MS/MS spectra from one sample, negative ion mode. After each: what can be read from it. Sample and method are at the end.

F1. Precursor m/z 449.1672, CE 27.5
59.0139 (100, C2H3O2-), 96.9601 (37), 122.0251 (3), 149.0248 (5, C8H5O3-), 164.0480 (15, C9H8O3-•), 179.0716 (19, C10H11O3-), 227.0931 (9, C11H15O5-)
-> Tentative composition C19H29O12-. Confidence 0.86.

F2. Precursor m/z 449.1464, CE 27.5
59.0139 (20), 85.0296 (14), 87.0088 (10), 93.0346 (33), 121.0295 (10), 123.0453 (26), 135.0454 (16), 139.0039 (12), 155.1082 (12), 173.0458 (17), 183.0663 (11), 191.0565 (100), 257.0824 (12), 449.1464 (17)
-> Candidate ion formulas, none certain: C23H21N4O6- (100% of fragment height); C22H25O10- (93% of fragment height). If right, neutral C23H22N4O6, [M-H]-. If C23H21N4O6-: peaks explained: 257.0824 C15H13O4-, 191.0565 C7H11O6-, 183.0663 C9H11O4-, 173.0458 C7H9O5-, 135.0454 C8H7O2-, 123.0453 C7H7O2-, 121.0295 C7H5O2-, 93.0346 C6H5O-, 87.0088 C3H3O3-, 85.0296 C4H5O2-, 59.0139 C2H3O2-. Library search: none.

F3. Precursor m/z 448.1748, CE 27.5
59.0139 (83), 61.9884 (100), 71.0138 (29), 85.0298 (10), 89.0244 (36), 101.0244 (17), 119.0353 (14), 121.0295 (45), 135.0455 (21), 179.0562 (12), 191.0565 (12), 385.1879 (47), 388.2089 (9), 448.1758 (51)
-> Candidate ion formulas, none certain: C19H31NO9P- (91% of fragment height). If C19H31NO9P-: main product ions: 191.0565 C7H11O6-, 179.0562 C6H11O6-, 135.0455 C8H7O2-, 121.0295 C7H5O2-, 119.0353 C4H7O4-, 101.0244 C4H5O3-, 89.0244 C3H5O3-, 85.0298 C4H5O2-, 71.0138 C3H3O2-, 59.0139 C2H3O2-. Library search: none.

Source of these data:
Source given for the study: Prunus persica
Instrument: Q Exactive
Title: Reference metabolome of Prunus persica, several tissues, redundant spectra removed
